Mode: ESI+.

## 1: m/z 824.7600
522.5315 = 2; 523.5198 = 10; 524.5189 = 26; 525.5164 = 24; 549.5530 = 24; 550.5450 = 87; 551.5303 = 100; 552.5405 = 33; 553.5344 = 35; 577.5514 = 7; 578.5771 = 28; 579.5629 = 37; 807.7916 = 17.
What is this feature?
Best ion formula, uncertain: C51H100NO6+. What was isolated is the M+2 isotope of that ion. tR 70.2 min.

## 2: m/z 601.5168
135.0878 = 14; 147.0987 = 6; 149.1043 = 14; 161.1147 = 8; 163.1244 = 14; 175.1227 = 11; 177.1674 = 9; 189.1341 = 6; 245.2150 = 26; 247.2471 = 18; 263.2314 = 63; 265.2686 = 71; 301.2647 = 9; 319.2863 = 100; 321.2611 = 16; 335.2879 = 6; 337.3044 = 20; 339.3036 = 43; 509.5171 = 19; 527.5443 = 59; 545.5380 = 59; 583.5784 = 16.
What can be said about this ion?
Best ion formula, uncertain: C39H69O4+. Much of the strong signal is not assigned to this ion. tR 70.3 min.

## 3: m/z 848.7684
547.5184 = 3; 549.5277 = 27; 551.5242 = 41; 575.5151 = 100; 576.2716 = 4; 577.5282 = 28; 603.5536 = 7 = C36H75O6+; 831.7908 = 9.
Best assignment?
Best ion formula, uncertain: C53H102NO6+. This scan alone may not settle the call. (p = 0.81). tR 70.3 min.

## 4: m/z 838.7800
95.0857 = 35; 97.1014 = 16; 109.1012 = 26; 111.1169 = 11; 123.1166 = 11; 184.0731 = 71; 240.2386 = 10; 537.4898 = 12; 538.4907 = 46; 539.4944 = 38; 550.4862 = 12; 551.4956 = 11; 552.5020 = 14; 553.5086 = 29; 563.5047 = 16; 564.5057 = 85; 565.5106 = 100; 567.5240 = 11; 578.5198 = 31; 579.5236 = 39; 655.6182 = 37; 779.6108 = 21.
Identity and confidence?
By mass alone: 123.1166 C9H15+, 111.1169 C8H15+, 109.1012 C8H13+, 97.1014 C7H13+, 95.0857 C7H11+. No formula scored well. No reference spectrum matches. tR 70.6 min.

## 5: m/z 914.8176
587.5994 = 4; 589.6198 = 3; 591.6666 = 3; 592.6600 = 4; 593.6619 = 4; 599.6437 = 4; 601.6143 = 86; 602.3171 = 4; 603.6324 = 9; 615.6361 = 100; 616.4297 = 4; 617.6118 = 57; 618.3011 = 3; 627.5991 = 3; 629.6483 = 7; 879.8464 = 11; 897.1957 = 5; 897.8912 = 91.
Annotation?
Best ion formula, uncertain: C58H108NO6+. tR 70.7 min.

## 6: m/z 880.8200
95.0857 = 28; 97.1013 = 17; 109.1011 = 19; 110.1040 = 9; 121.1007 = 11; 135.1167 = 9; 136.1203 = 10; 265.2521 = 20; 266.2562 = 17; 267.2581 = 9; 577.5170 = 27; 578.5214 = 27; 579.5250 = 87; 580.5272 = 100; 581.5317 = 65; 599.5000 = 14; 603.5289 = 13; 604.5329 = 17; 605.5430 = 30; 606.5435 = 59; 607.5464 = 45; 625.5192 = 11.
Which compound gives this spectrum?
By mass alone: 135.1167 C10H15+, 121.1007 C9H13+, 109.1011 C8H13+, 97.1013 C7H13+, 95.0857 C7H11+. No formula scored well. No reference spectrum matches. tR 70.9 min.

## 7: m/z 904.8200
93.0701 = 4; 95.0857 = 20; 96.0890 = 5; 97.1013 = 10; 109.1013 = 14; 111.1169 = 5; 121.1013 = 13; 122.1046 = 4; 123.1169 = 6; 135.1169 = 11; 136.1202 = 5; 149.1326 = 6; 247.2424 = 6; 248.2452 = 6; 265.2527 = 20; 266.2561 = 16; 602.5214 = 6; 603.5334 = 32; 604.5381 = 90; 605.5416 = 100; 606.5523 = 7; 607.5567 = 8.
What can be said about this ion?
The ion is C57H108NO6+. What was isolated is the M+2 isotope of that ion. tR 71.0 min.

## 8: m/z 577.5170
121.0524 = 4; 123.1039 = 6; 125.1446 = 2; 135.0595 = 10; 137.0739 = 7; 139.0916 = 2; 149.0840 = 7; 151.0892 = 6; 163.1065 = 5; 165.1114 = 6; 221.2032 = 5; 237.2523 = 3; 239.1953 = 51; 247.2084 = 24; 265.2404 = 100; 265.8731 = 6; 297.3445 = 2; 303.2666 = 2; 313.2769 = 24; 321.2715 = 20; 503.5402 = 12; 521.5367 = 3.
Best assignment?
The ion is C37H69O4+. This scan alone may not settle the call. tR 71.0 min.

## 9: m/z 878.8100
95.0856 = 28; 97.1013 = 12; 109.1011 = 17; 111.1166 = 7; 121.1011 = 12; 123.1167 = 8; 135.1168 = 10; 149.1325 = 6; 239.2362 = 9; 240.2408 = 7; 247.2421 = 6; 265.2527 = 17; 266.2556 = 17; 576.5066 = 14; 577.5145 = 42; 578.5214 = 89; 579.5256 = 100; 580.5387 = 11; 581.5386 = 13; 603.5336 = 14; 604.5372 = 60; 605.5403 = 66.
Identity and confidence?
Best ion formula, uncertain: C55H106NO6+. What was isolated is the M+2 isotope of that ion. tR 71.1 min.

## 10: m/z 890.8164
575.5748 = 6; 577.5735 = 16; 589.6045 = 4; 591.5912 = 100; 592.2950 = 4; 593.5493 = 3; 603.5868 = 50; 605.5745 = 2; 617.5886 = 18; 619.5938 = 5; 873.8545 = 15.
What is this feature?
The ion is C56H108NO6+. This scan alone may not settle the call. tR 71.2 min.

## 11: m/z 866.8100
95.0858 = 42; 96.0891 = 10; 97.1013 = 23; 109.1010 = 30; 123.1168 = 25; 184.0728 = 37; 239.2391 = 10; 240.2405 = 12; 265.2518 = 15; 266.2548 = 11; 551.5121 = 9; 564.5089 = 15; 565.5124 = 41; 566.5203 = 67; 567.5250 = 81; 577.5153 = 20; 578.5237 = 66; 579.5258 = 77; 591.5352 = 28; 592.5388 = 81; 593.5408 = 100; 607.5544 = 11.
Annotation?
By mass alone: 123.1168 C9H15+, 109.1010 C8H13+, 97.1013 C7H13+, 95.0858 C7H11+. No formula scored well. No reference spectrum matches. tR 71.3 min.

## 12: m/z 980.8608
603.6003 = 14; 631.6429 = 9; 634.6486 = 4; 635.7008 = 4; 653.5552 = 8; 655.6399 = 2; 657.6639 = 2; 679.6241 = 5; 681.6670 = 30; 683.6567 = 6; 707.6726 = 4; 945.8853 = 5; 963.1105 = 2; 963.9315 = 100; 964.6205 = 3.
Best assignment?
Best ion formula, uncertain: C63H114NO6+. This scan alone may not settle the call. Much of the strong signal is not assigned to this ion. tR 71.4 min.

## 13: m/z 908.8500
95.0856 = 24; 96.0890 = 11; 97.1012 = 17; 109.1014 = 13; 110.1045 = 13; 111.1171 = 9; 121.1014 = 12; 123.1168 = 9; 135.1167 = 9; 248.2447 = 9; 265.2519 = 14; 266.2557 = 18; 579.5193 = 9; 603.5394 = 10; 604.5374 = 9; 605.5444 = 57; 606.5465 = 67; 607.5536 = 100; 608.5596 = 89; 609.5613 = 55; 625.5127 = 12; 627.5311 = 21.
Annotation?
By mass alone: 135.1167 C10H15+, 123.1168 C9H15+, 121.1014 C9H13+, 111.1171 C8H15+, 109.1014 C8H13+, 97.1012 C7H13+, 95.0856 C7H11+. No formula scored well. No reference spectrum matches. tR 71.7 min.

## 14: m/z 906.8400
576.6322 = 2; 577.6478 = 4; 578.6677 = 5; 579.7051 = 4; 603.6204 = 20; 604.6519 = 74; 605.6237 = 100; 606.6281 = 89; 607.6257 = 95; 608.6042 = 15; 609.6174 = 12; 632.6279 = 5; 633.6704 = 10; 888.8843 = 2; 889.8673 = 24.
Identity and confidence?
Best ion formula, uncertain: C57H110NO6+. What was isolated is the M+2 isotope of that ion. (p = 0.56). tR 71.9 min.

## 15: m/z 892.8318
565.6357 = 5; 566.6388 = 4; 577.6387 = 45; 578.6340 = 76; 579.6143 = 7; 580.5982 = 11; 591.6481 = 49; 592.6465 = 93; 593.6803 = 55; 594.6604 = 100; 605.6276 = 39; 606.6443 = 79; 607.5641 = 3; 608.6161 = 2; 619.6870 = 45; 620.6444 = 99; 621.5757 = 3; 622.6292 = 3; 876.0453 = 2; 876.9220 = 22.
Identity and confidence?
Best ion formula, uncertain: C56H110NO6+. tR 71.9 min.

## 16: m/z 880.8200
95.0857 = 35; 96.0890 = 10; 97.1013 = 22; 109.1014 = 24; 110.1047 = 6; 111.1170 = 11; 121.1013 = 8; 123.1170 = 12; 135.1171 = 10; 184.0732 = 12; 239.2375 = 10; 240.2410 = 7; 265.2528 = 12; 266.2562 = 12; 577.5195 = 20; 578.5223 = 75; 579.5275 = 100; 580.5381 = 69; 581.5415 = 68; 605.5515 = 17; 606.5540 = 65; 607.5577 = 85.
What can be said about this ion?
Best ion formula, uncertain: C55H108NO6+. What was isolated is the M+2 isotope of that ion. tR 72.0 min.

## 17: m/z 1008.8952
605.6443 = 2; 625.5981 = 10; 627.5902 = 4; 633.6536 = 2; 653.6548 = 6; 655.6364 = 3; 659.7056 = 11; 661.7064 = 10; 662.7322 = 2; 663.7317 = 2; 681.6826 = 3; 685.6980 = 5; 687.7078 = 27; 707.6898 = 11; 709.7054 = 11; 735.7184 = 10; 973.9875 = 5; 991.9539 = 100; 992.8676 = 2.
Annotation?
Best ion formula, uncertain: C65H118NO6+. Much of the strong signal is not assigned to this ion. tR 72.2 min.

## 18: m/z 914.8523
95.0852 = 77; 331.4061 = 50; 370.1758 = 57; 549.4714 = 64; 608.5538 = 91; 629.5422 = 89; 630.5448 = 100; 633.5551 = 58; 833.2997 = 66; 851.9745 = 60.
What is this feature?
Best ion formula, uncertain: C59H112NO5+. tR 72.4 min.

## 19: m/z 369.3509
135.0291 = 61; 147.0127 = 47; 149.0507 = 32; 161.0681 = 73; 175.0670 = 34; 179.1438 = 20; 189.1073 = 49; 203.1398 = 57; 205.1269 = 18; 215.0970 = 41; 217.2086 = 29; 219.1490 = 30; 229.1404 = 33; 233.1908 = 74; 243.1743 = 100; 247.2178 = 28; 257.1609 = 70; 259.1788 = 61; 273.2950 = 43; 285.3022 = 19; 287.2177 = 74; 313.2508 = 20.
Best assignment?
The ion is C27H45+. This scan alone may not settle the call. Much of the strong signal is not assigned to this ion. tR 72.5 min.

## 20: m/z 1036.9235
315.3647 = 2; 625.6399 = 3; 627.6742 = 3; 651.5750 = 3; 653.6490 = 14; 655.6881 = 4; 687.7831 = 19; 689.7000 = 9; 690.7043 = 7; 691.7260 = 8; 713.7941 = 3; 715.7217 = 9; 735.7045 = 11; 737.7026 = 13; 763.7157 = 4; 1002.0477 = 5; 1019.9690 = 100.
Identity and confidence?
Best ion formula, uncertain: C67H122NO6+. Much of the strong signal is not assigned to this ion. tR 72.8 min.

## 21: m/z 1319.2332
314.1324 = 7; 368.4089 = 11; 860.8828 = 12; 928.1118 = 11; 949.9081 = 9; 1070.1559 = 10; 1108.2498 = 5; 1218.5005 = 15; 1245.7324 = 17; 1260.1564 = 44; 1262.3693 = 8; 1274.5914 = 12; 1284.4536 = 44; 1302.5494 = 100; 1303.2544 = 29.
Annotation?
Best ion formula, uncertain: C90H160NO4+. This ion alone may not settle the call. Much of the strong signal is not assigned to this ion. tR 72.8 min.

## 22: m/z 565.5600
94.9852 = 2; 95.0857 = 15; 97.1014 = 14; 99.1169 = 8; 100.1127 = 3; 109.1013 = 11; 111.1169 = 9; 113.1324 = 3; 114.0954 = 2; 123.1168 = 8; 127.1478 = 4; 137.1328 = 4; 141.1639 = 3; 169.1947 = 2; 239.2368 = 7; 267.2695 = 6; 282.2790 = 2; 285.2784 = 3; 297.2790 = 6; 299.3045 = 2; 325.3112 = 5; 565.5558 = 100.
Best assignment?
By mass alone: 169.1947 C12H25+, 141.1639 C10H21+, 137.1328 C10H17+, 127.1478 C9H19+, 123.1168 C9H15+, 113.1324 C8H17+, 111.1169 C8H15+, 109.1013 C8H13+, 100.1127 C6H14N+, 99.1169 C7H15+, 97.1014 C7H13+, 95.0857 C7H11+. No formula scored well. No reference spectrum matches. tR 72.8 min.

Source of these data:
Organism or sample type: Mus musculus
Acquired on: LTQ Orbitrap Velos
This injection: time: 7 days; material: lung; method: lipidomics LC-MS/MS positive mode, LTQ Orbitrap Velos
Dataset: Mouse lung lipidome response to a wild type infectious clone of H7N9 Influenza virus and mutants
Keywords: omics, lipidomics, H7N9
Accession: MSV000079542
